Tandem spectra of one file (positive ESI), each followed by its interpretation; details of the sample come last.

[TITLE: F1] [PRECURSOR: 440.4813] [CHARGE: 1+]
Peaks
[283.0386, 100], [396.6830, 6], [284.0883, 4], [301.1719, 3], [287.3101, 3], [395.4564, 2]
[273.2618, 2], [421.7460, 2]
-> The ion is C29H62NO+. A better scan would help confirm this. tR 4169 s.

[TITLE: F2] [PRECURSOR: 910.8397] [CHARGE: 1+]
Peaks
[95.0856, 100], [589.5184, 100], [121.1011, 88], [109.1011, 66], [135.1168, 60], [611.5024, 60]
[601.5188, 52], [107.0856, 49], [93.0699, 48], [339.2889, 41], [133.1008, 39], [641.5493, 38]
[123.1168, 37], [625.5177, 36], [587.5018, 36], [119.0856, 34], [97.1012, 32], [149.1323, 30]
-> Fragments with one fitting formula: 149.1323 C11H17+, 135.1168 C10H15+, 133.1008 C10H13+, 123.1168 C9H15+, 121.1011 C9H13+, 119.0856 C9H11+, 109.1011 C8H13+, 107.0856 C8H11+, 97.1012 C7H13+, 95.0856 C7H11+, 93.0699 C7H9+. tR 4230 s.

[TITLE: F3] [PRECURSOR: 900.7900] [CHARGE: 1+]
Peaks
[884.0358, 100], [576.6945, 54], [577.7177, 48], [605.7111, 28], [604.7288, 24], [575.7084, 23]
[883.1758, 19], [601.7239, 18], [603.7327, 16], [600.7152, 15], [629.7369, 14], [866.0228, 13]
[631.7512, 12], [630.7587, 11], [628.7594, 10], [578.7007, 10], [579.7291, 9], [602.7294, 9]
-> Ion formula probably C57H104NO6+. The selected precursor is its M+2 isotope peak. tR 4239 s.

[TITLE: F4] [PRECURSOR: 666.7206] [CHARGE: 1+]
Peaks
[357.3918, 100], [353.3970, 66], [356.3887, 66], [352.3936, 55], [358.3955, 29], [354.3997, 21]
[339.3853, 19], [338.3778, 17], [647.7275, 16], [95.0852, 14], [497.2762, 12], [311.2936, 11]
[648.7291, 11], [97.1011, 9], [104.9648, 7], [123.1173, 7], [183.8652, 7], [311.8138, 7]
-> Fragments with one fitting formula: 123.1173 C9H15+, 97.1011 C7H13+, 95.0852 C7H11+. tR 4275 s.

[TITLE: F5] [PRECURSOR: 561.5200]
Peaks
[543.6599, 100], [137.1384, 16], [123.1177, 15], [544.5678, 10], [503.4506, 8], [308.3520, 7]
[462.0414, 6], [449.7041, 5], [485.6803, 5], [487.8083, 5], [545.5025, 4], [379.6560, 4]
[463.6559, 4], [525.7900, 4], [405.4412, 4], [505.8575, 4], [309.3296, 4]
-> Reads as inorganic or metal-containing ion. Confidence 0.65. tR 4317 s.

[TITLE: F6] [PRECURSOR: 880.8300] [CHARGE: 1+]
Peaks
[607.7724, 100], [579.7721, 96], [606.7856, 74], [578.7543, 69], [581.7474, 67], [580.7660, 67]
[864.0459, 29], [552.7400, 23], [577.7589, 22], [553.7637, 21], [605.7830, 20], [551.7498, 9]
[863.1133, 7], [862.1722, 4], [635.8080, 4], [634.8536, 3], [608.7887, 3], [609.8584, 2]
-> Ion formula probably C55H110NO6+. tR 4320 s.

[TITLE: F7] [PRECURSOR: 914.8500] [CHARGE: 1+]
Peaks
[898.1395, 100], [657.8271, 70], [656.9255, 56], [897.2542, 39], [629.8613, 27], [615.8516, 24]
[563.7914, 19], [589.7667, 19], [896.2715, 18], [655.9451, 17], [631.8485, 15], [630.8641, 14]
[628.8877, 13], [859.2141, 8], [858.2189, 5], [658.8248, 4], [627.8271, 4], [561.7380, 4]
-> Ion formula probably C59H112NO5+. A better scan would help confirm this. tR 4363 s.

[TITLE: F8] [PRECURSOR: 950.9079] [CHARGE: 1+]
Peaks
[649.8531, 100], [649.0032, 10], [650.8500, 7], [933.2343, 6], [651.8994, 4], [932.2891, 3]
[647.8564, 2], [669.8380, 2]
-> Ion formula probably C60H120NO6+. tR 4385 s.

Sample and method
Source: Homo sapiens
Acquired on: LTQ Orbitrap Velos
Preparation in this study: MPLEx chloroform/methanol extraction of cell monolayers; lipid (organic) phase analysed by LC-MS/MS on an LTQ Orbitrap Velos, positive mode, HSS T3 column.
Treatment: icMERS-CoV infection
Time: 12 h
Method: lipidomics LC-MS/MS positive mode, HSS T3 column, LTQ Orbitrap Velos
Material: primary human airway epithelial cells
Data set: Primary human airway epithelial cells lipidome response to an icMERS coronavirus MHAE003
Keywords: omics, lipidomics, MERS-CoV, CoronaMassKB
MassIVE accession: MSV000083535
